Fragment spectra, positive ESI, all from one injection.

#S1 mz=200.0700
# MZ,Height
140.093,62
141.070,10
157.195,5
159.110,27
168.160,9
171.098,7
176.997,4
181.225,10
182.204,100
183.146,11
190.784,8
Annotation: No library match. Formula: undetermined. By mass alone: 141.070 C11H9+, 140.093 C5H10N5+. tR 2.7 min.

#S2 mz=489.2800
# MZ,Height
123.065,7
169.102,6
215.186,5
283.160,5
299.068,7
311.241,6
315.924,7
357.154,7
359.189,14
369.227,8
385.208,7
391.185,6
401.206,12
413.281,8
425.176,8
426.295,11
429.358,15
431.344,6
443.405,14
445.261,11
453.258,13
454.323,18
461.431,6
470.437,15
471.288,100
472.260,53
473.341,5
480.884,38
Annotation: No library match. Formula: undetermined. Neutral losses: 2 H2O to 453.258. By mass alone: 123.065 C4H11O4+. tR 4.9 min.

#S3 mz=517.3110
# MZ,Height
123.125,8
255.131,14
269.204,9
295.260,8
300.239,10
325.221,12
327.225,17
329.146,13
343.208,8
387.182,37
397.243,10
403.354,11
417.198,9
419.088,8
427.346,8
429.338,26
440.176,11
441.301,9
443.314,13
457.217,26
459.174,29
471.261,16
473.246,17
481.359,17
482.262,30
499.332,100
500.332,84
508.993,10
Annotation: Best ion formula, uncertain: C25H45N2O9+. This ion alone may not settle the call. Much of the strong signal is not assigned to this ion. tR 4.6 min.

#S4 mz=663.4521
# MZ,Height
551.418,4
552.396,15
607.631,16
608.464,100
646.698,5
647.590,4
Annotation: Composition C42H64O4P+; not identified further. This scan alone may not settle the call. Much of the strong signal is not assigned to this ion. tR 28.9 min.

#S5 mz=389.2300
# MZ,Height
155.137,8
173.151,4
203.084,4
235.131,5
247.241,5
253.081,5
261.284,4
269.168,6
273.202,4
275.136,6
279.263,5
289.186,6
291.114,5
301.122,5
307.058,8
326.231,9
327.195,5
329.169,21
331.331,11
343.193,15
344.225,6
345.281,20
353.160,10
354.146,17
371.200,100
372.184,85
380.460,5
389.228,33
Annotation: Best ion formula, uncertain: C21H34NaO5+. This scan alone may not settle the call. Much of the strong signal is not assigned to this ion. tR 2.8 min.

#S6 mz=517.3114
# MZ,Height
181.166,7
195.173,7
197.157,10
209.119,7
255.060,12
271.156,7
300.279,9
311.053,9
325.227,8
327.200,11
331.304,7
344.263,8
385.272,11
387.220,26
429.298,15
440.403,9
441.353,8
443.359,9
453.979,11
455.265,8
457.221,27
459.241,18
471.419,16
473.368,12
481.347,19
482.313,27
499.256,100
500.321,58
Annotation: Best ion formula, uncertain: C25H45N2O9+. This ion alone may not settle the call. Much of the strong signal is not assigned to this ion. tR 5.4 min.

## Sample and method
Acquired on: LTQ Velos ETD
Study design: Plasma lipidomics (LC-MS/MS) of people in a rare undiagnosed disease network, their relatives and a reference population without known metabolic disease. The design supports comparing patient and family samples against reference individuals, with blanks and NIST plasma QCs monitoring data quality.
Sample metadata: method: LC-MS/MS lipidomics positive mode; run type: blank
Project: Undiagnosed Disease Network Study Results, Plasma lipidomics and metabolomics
